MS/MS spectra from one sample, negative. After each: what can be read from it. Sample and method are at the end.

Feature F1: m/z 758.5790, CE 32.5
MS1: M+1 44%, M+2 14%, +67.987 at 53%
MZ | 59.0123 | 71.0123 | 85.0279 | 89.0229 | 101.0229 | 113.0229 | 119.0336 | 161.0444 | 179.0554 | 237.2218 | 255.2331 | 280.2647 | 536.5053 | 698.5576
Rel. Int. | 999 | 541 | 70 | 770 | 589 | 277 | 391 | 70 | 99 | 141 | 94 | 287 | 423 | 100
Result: The ion is C42H80NO10-. Much of the strong signal is not assigned to this ion. tR 192 s.

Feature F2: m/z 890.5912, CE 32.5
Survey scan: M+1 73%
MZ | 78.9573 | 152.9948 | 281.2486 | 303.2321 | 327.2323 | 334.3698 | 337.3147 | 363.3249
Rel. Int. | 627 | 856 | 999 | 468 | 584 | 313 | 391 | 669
ann | - | C3H6O5P- | C18H33O2- | C20H31O2- | C22H31O2- | - | - | -
Result: Ion C50H85NO10P-, likely [M-H]- of C50H86NO10P; structure open. Confidence 0.73. tR 193 s.

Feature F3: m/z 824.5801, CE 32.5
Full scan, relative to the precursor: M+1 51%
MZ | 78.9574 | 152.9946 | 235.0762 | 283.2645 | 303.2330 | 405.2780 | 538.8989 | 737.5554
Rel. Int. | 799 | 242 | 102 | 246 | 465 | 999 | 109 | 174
ann | - | - | C16H11O2- | C18H35O2- | C20H31O2- | C21H42O5P- | - | -
Result: Ion C46H83NO9P-, likely [M-H]- of C46H84NO9P; structure open. Confidence 0.85. tR 193 s.

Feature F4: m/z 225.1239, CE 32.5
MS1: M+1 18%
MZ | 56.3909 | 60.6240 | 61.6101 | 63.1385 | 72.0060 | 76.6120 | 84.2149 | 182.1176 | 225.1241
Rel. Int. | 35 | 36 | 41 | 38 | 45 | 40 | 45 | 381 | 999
ann | - | - | - | - | - | - | - | C10H16NO2- | C11H17N2O3- precursor
Result: Ion C11H17N2O3-, likely [M-H]- of C11H18N2O3; structure open. This scan alone may not settle the call. Confidence 0.91. tR 193 s.
Possible structures for C11H18N2O3 [M-H]- (probability): pentobarbital, CCCC(C)C1(CC)C(=O)NC(=O)NC1=O: 24%; Amobarbital, CCC1(CCC(C)C)C(=O)N=C(O)NC1=O: 18%; 5-ethyl-5-pentan-3-yl-1,3-diazinane-2,4,6-trione, CCC(CC)C1(CC)C(=O)NC(=O)NC1=O: 5%; 5-ethyl-5-pentyl-1,3-diazinane-2,4,6-trione, CCCCCC1(CC)C(=O)NC(=O)NC1=O: 5%; 5-butyl-5-propyl-1,3-diazinane-2,4,6-trione, CCCCC1(CCC)C(=O)NC(=O)NC1=O: 3%; none of these: 45%

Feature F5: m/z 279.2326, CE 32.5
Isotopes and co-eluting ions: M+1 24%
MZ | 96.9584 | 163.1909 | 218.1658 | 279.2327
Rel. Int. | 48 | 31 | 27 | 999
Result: The ion is C18H31O2-. Possibly formed in the source. tR 194 s.

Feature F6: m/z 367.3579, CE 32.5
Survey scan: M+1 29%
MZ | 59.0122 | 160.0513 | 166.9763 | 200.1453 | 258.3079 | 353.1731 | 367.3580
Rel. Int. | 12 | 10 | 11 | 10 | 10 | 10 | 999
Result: Best ion formula, uncertain: C24H47O2-. This scan alone may not settle the call. tR 194 s.

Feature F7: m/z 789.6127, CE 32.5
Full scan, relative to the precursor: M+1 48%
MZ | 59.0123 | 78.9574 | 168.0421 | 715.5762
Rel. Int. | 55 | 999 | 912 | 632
ann | - | - | C4H11NO4P- | C40H80N2O6P-
Result: The ion is C43H86N2O8P-. Likely class: Sphingolipids. Confidence 1.00. tR 195 s.

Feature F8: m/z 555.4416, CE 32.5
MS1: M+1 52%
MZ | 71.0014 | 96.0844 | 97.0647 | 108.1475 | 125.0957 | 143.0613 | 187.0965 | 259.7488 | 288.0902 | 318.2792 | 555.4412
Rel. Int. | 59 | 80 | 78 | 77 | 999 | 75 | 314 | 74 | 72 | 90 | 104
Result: Ion C36H59O4-, likely [M-H]- of C36H60O4; structure open. tR 196 s.

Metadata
Source: Homo sapiens
Acquired on: Thermo Q Exactive Orbitrap
Material: whole blood
Method: reversed-phase C18, negative mode
Clinical group: MSUD after liver transplant
Extract: methanol
This injection: chromatography: Reversed phase; Phenomenex Kinetex C18 (30 x 2.1mm,1.7um); disease state: Pool of MSUD with transplant
Data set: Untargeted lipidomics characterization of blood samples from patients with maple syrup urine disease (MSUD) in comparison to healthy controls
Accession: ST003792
